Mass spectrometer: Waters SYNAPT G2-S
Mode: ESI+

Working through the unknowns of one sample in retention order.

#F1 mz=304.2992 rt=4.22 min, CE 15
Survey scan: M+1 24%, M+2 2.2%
Dominant: 304.3013 [C21H38N+ precursor] 212.2379 [C14H30N+]
Minor: 257.1455 250.9701
Trace: 290.1534 288.1977 266.9988 262.1784 259.1833 253.9458 246.1471 228.1364 219.0514 213.2424 207.0008 201.1160 168.0739 138.0958
Annotation: Tentatively Benzododecinium, CCCCCCCCCCCC[N+](C)(C)Cc1ccccc1 or a related isomer (C21H38N, [M]+). Estimated probability 0.57.
Chance of each structure for C21H38N [M]+: 0.57 Benzododecinium, CCCCCCCCCCCC[N+](C)(C)Cc1ccccc1 | 0.43 something else

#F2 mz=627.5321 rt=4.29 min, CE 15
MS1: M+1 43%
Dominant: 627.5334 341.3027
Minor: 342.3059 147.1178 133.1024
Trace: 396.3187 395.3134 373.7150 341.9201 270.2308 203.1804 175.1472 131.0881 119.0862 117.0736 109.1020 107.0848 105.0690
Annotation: Ion formula probably C41H71O4+. A better scan would help confirm this.

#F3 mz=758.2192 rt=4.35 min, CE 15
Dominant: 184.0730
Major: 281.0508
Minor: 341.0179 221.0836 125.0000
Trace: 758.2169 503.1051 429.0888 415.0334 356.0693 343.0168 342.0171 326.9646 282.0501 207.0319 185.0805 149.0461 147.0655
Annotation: Likely siloxane background ion. A better scan would help confirm this. Estimated probability 0.93. The spectrum may be mixed.

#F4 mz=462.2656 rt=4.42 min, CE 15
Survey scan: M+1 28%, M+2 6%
Dominant: 126.0222 [C2H8NO3S+]
Major: 462.2673 [C26H40NO4S+ precursor] 337.2496 319.2423 [C24H31+] 209.1334 [C16H17+] 199.1482 [C15H19+] 159.1155 157.1017 [C12H13+] 145.1009 [C11H13+]
Minor: 338.2590 [C24H34O+•] 227.1391 208.0621 [C10H10NO4+] 185.1330 [C14H17+] 171.1187 159.1199 [C9H19S+] 131.0854 [C10H11+] 119.0854 [C9H11+] 105.0709 [C8H9+]
Annotation: Ion formula probably C26H40NO4S+. Estimated probability 0.64.

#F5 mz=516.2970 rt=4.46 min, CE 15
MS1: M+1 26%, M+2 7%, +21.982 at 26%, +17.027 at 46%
Dominant: 184.0737
Major: 462.2656 459.2451 337.2527 126.0231 104.1067
Minor: 480.2761 463.2713 413.9119 338.2549 319.2422 309.2567 213.1647 173.1335 161.1324 159.1175 147.1164
Trace: 208.0671
Annotation: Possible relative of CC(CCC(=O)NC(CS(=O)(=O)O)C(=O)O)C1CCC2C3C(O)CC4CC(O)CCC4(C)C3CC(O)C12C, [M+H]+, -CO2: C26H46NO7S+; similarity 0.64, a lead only. Ranked ion formulas (unconfirmed): C26H46NO7S+ (score 0.61, explains 93%). If right, neutral C26H45NO7S, [M+H]+. If C26H46NO7S+: fragments: 480.2761 C26H42NO5S+, 337.2527 C24H33O+, 319.2422 C24H31+, 309.2567 C23H33+, 213.1647 C16H21+, 173.1335 C13H17+, 161.1324 C12H17+, 159.1175 C12H15+, 147.1164 C11H15+, 126.0231 C2H8NO3S+, 104.1067 C5H14NO+. Precursor loses 2 H2O to 480.2761, 3 H2O to 462.2656.

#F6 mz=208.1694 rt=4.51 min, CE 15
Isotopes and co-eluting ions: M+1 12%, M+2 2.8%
Dominant: 208.1691 [C13H22NO+ precursor] 192.1385 [C12H18NO+]
Major: 193.1450 [C12H19NO+•] 179.0850 178.1237 [C11H16NO+] 176.1073
Minor: 194.1489 177.1165 165.0721 162.0926
Trace: 178.0754 166.0750 165.1152 154.0762 152.0609 151.0993 137.0828 123.0697
Annotation: Ion C13H22NO+, likely [M+H]+ of C13H21NO; structure open. A better scan would help confirm this. Estimated probability 0.71.

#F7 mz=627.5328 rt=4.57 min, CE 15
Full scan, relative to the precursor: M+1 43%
Dominant: 627.5348 [C41H71O4+ precursor] 341.3048 [C21H41O3+]
Minor: 342.3057 203.1809 [C15H23+] 147.1210 147.1050 121.1008 [C9H13+] 107.0863 [C8H11+]
Trace: 489.3138 410.3349 281.8125 246.0765 143.0842 131.0844 130.0780 119.0880 107.1211 105.0716
Annotation: Ion formula probably C41H71O4+. Estimated probability 0.60.

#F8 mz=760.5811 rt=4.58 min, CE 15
Dominant: 184.0737 [C5H15NO4P+]
Minor: 283.0488 282.0511 281.0516 185.0769
Trace: 760.5735 416.0331 356.0660 343.0131 342.0188 341.0164 326.9657 283.0422 281.0459 221.0820 [C12H13O4+] 149.0432 148.0677 124.9986
Annotation: Probably PC 34:1, C42H82NO8P, as [M+H]+. Estimated probability 0.82. The spectrum may be mixed.

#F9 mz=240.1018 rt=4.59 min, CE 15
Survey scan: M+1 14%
Dominant: 240.1021 [C15H14NO2+ precursor]
Minor: 157.0644 [C11H9O+]
Trace: 212.1077 [C14H14NO+] 212.0705 [C13H10NO2+] 197.1150 196.1109 194.0970 [C14H12N+] 193.0883 [C14H11N+•] 168.0806 [C12H10N+] 167.0722 [C12H9N+•] 165.0706 [C13H9+] 158.0693 156.0781 152.0632 [C12H8+•] 139.0544 [C11H7+] 129.0711 [C10H9+] 128.0611 127.0544 [C10H7+]
Annotation: Ion formula probably C15H14NO2+. Estimated probability 0.54.
Chance of each structure for C15H13NO2 [M+H]+: 0.06 4-(6,7-dihydro-5H-cyclopenta[b]pyridin-3-yl)benzoic acid, O=C(O)c1ccc(-c2cnc3c(c2)CCC3)cc1 | 0.05 5-(2,3-dihydro-1H-inden-5-yl)pyridine-3-carboxylic acid, O=C(O)c1cncc(-c2ccc3c(c2)CCC3)c1 | 0.89 something else

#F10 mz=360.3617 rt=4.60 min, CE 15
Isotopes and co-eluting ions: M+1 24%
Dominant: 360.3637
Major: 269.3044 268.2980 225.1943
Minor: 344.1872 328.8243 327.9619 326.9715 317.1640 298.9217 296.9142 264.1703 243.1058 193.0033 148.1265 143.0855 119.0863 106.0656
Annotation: Ion formula probably C25H46N+. Much of the strong signal is not assigned to this ion.

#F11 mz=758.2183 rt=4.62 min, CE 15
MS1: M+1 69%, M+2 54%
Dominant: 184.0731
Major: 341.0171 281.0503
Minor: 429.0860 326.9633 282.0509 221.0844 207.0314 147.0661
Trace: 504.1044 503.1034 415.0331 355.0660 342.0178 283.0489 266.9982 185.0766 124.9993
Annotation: Likely siloxane background ion. A better scan would help confirm this. Estimated probability 0.93.

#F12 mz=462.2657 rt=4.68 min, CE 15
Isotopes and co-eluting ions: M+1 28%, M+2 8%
Dominant: 462.2678 [C26H40NO4S+ precursor] 319.2458 [C21H35S+] 126.0228 [C2H8NO3S+]
Major: 337.2514 [C24H33O+] 320.2459 293.2274 [C22H29+] 209.1330 [C16H17+] 208.0654 [C7H14NO4S+] 199.1486 [C15H19+] 195.1163 [C15H15+] 159.1179 [C12H15+] 145.1010 [C11H13+] 119.0865 [C9H11+] 105.0710 [C8H9+]
Minor: 213.1607 185.1345 185.1283 169.1045 [C10H17S+]
Annotation: Ion formula probably C26H40NO4S+. A better scan would help confirm this. Estimated probability 0.78.

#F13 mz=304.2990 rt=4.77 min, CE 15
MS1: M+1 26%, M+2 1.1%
Dominant: 212.2375 [C14H30N+]
Major: 304.3026 [C21H38N+ precursor] 304.2963
Minor: 272.1651 266.9971 213.2435
Trace: 299.8051 290.1674 274.1036 263.1782 262.1735 248.9785 238.7302 232.1361 229.1868 214.1253 207.1151 199.7981
Annotation: Tentatively Benzododecinium, CCCCCCCCCCCC[N+](C)(C)Cc1ccccc1 or a related isomer (C21H38N, [M]+). Class: Benzene and substituted derivatives. Estimated probability 0.57.
Chance of each structure for C21H38N [M]+: 0.57 Benzododecinium, CCCCCCCCCCCC[N+](C)(C)Cc1ccccc1 | 0.43 something else

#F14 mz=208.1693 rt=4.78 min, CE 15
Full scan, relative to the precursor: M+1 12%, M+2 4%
Dominant: 208.1694 [C13H22NO+ precursor] 193.1462 [C12H19NO+•] 192.1391 [C12H18NO+]
Major: 178.1232 [C11H16NO+] 162.0921
Minor: 178.0789 177.1121 176.1082 165.1127 163.0961
Trace: 181.1013 168.0926 166.0750 152.0482 149.0998 149.0855 139.0509 122.0613 [C7H8NO+]
Annotation: Ion C13H22NO+, likely [M+H]+ of C13H21NO; structure open. A better scan would help confirm this. Estimated probability 0.71.

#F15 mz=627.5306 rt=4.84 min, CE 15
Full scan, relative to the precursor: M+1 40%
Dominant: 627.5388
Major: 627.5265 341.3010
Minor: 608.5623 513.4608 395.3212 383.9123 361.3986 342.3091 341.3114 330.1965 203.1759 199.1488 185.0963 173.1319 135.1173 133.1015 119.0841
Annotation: Low-mass fragments fit 135.1173 C10H15+, 133.1015 C10H13+.
